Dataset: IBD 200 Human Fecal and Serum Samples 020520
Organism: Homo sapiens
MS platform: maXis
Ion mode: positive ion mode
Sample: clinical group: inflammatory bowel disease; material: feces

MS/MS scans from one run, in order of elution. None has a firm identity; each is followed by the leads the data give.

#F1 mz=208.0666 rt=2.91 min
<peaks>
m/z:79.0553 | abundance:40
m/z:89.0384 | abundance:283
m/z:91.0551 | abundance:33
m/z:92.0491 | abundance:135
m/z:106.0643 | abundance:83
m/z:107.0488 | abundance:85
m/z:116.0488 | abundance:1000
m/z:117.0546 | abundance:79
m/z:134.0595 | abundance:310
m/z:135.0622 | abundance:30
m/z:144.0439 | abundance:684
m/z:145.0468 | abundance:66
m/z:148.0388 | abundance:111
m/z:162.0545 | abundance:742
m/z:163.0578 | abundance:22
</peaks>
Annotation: Likely formula C7H13NO4S ([M+H]+, ion C7H14NO4S+).

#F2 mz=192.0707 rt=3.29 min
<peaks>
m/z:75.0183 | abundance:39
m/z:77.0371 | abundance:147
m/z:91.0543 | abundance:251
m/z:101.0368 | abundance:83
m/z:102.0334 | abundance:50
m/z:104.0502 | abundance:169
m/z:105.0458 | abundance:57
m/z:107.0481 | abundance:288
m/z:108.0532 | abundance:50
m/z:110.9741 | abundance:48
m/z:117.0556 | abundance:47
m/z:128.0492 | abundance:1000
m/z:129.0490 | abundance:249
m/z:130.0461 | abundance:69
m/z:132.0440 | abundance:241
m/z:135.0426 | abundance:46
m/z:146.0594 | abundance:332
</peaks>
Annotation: Probably not a sample metabolite as such: calcium adduct ion, CaC7H12N4+. Estimated probability 0.59.

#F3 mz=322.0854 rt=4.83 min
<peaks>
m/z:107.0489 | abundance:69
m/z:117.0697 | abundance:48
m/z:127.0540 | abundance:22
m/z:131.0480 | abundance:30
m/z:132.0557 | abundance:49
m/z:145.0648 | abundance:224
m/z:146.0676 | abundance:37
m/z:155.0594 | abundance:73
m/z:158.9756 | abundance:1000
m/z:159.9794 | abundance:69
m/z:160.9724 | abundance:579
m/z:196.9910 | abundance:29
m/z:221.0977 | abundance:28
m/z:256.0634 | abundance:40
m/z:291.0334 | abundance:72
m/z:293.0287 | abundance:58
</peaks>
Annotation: Likely metal adduct ion. Estimated probability 0.50.

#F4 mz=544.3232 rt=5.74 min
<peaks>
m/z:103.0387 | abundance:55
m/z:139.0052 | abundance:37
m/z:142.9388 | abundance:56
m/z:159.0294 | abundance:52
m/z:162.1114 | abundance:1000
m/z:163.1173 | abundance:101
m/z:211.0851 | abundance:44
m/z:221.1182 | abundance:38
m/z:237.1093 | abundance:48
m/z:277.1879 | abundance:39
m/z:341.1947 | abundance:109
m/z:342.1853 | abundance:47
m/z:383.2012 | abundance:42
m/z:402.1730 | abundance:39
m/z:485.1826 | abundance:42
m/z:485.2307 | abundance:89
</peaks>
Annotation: Likely formula C31H45NO7 ([M+H]+, ion C31H46NO7+). This scan alone may not settle the call. Estimated probability 0.72.
Peak assignments: 103.0387 C4H7O3+ | 159.0294 C6H7O5+ | 162.1114 C7H16NO3+ | 237.1093 C13H17O4+ | 341.1947 C18H29O6+
Ranked candidates for C31H45NO7 [M+H]+: CC(CCC(=O)Nc1ccc(O)c(C(=O)O)c1)C1CCC2C3C(O)CC4CC(O)CCC4(C)C3CC(O)C12C (in silico), p=13% | something else, p=87%

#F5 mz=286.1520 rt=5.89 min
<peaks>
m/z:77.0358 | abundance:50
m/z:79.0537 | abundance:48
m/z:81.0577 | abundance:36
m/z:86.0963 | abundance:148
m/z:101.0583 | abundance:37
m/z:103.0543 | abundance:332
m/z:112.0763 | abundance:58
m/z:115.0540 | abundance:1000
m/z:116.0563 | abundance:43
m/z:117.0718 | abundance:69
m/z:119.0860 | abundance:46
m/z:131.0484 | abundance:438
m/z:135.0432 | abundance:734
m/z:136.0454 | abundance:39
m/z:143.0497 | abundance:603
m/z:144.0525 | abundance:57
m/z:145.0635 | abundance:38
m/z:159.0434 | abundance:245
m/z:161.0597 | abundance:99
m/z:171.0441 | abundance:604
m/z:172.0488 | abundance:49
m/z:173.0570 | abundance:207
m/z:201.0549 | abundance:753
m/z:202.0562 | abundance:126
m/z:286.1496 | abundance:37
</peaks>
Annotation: Best ion formula, uncertain: C16H20N3O2+. Estimated probability 0.65.
Peak assignments: 79.0537 C6H7+ | 86.0963 C5H12N+ | 103.0543 C8H7+ (loss of C8H13N3O2) | 112.0763 C6H10NO+ (loss of C10H10N2O) | 115.0540 C9H7+ (loss of C7H13N3O2) | 119.0860 C9H11+ (loss of C7H9N3O2) | 131.0484 C9H7O+ (loss of C7H13N3O) | 135.0432 C8H7O2+ (loss of C8H13N3) | 143.0497 C10H7O+ (loss of C6H13N3O) | 159.0434 C10H7O2+ (loss of C6H13N3) | 161.0597 C10H9O2+ (loss of C6H11N3) | 171.0441 C11H7O2+ (loss of C5H13N3)

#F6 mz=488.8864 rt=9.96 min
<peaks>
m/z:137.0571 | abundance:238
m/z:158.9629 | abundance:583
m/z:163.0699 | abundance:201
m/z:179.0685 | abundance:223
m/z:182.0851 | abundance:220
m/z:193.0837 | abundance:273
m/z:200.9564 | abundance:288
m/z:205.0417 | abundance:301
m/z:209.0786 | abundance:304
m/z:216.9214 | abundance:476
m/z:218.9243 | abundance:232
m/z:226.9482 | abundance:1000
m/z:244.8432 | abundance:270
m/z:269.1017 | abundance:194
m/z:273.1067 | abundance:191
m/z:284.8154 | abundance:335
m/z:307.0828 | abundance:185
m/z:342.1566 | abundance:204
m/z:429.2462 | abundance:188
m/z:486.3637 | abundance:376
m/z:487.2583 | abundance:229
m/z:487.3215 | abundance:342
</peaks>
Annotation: Likely inorganic or metal-containing ion. This scan alone may not settle the call. Estimated probability 0.75.

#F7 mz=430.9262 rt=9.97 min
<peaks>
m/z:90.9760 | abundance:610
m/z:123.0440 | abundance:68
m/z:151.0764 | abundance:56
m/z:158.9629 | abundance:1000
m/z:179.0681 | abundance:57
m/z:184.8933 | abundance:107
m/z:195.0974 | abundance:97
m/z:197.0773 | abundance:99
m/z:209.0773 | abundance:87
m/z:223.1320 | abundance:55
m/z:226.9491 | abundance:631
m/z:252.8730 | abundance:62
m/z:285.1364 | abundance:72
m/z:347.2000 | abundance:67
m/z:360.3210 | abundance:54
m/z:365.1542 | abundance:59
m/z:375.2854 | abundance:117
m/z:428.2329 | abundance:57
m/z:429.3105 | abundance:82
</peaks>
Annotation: Likely inorganic or metal-containing ion. Estimated probability 0.80.

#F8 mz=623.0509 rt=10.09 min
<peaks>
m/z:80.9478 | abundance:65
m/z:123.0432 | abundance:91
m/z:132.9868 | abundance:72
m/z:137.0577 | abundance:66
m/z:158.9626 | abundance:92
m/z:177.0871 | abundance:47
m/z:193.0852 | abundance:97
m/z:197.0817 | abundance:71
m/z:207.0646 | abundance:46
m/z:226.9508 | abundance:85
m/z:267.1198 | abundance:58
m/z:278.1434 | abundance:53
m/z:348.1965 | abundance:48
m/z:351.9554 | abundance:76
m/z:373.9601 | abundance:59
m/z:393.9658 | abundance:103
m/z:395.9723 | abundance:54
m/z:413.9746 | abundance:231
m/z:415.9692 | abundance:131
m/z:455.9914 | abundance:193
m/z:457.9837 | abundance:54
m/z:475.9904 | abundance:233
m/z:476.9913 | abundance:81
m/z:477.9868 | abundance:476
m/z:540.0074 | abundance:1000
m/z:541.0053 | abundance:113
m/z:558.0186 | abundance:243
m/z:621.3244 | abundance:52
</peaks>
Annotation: Likely inorganic or metal-containing ion. This scan alone may not settle the call. Estimated probability 0.74.

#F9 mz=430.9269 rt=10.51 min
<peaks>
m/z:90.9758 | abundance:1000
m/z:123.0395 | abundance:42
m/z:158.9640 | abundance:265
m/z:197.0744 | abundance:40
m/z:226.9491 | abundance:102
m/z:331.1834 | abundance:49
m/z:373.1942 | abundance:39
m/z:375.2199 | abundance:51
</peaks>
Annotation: Likely inorganic or metal-containing ion. Estimated probability 0.80.

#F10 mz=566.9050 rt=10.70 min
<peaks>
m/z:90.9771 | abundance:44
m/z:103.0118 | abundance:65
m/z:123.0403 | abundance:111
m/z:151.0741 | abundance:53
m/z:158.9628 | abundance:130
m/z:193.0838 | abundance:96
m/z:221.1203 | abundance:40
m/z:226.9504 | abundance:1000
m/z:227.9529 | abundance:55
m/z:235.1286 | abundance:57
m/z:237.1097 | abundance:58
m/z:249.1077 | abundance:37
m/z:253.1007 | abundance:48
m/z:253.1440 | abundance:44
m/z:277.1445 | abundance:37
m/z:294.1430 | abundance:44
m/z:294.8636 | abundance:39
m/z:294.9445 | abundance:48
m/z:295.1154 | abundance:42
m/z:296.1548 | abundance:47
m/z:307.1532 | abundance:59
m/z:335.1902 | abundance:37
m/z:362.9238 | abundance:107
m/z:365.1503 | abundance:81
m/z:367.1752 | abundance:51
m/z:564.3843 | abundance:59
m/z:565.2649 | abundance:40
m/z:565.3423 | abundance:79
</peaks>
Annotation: Likely inorganic or metal-containing ion. This scan alone may not settle the call. Estimated probability 0.67.

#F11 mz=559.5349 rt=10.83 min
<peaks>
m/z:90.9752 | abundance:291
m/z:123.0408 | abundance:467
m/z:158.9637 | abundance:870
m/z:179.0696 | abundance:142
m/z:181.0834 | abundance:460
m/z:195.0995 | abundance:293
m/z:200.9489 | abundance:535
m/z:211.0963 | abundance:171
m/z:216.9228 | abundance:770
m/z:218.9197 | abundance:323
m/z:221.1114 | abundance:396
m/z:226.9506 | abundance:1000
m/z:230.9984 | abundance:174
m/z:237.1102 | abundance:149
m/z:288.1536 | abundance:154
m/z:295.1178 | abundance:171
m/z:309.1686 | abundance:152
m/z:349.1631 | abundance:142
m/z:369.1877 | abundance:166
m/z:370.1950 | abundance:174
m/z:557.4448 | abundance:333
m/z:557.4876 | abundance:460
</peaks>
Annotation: Likely inorganic or metal-containing ion. This scan alone may not settle the call. Estimated probability 0.59.

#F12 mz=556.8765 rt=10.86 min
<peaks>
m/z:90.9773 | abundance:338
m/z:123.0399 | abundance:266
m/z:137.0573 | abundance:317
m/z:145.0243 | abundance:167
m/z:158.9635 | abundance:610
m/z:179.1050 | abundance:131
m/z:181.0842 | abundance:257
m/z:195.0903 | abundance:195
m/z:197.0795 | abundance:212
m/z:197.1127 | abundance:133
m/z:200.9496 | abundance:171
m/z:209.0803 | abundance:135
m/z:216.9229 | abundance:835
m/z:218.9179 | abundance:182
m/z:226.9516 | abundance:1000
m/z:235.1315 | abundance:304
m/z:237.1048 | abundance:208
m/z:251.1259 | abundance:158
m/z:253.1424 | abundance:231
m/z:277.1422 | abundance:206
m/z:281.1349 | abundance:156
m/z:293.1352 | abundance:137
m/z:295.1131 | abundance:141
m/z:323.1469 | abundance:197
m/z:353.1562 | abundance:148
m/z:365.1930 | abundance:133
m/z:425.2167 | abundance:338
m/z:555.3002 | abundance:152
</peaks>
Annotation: Likely inorganic or metal-containing ion. This scan alone may not settle the call. Estimated probability 0.69.

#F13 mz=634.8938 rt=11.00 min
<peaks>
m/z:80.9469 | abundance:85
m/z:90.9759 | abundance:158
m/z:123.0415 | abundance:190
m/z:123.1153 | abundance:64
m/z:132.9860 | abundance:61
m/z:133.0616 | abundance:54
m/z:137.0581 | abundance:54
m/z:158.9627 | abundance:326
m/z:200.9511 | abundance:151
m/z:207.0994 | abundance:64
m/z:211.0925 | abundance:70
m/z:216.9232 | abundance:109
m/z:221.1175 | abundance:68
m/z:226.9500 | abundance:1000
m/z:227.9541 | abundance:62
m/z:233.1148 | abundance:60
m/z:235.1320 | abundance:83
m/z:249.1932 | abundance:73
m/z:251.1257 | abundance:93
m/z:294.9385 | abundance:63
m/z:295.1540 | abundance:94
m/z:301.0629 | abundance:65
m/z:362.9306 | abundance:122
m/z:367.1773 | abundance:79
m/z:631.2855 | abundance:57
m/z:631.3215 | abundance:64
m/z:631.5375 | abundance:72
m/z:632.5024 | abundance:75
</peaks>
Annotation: Likely inorganic or metal-containing ion. This scan alone may not settle the call. Estimated probability 0.76.

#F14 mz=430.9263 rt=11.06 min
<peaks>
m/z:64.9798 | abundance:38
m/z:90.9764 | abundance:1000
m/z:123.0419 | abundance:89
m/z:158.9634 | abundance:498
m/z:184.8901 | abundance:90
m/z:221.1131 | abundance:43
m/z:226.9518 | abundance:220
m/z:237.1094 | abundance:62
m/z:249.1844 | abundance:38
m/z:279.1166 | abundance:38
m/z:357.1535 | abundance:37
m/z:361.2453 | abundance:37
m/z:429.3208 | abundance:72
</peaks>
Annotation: Likely inorganic or metal-containing ion. Estimated probability 0.80.

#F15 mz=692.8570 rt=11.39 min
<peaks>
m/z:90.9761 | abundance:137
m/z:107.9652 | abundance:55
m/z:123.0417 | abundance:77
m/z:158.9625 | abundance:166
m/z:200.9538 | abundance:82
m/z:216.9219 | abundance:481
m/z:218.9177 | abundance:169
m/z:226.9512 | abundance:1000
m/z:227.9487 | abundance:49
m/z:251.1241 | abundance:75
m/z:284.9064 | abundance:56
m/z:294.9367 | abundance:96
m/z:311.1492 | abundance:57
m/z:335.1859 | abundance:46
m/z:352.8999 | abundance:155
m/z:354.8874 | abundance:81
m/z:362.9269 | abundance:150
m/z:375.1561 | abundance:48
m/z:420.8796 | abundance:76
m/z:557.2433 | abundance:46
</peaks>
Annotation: Likely inorganic or metal-containing ion. Estimated probability 0.80.

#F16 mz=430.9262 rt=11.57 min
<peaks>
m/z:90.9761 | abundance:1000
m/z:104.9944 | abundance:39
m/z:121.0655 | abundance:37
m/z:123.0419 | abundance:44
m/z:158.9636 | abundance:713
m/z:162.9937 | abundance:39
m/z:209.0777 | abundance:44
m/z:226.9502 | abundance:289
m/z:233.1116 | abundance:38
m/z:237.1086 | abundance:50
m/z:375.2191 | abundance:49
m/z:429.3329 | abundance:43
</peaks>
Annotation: Likely inorganic or metal-containing ion. Estimated probability 0.80.

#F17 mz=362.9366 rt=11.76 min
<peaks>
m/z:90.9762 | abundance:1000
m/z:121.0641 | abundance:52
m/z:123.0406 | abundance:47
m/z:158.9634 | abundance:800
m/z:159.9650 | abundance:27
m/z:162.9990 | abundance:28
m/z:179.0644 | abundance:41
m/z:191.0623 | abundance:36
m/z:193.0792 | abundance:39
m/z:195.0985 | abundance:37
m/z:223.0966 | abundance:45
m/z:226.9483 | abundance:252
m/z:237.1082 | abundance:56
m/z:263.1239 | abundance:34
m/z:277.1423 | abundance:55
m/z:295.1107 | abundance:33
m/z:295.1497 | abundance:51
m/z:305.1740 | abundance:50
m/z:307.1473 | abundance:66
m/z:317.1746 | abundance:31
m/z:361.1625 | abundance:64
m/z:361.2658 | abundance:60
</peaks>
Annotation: Likely inorganic or metal-containing ion. Estimated probability 0.80.

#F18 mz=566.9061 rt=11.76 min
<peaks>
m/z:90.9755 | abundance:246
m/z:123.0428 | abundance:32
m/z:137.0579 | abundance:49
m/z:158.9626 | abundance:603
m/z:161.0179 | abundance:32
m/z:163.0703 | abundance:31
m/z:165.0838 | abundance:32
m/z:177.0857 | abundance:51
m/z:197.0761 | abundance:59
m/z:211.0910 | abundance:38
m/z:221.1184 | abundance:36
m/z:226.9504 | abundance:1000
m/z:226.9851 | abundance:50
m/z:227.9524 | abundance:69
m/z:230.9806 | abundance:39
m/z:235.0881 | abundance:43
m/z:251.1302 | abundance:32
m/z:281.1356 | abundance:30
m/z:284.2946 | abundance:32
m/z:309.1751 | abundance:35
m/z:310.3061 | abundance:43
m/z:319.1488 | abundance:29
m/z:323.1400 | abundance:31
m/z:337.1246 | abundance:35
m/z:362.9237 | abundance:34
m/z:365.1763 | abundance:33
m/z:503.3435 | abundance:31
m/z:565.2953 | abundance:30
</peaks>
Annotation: Likely inorganic or metal-containing ion. Estimated probability 0.80.

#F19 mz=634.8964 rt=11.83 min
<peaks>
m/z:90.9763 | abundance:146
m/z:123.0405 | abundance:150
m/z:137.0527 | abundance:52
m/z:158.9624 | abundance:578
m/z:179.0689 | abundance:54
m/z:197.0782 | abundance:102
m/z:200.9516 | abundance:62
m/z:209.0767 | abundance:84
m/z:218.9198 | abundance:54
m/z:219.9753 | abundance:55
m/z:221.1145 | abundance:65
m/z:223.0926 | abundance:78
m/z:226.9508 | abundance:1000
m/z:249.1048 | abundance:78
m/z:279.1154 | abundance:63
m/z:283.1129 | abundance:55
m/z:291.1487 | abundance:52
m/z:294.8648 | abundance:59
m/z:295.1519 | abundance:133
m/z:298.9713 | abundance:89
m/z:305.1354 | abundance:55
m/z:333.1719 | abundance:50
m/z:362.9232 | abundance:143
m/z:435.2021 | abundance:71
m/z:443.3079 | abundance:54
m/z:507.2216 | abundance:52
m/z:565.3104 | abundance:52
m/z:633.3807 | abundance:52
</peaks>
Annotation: Likely inorganic or metal-containing ion. This scan alone may not settle the call. Estimated probability 0.78.
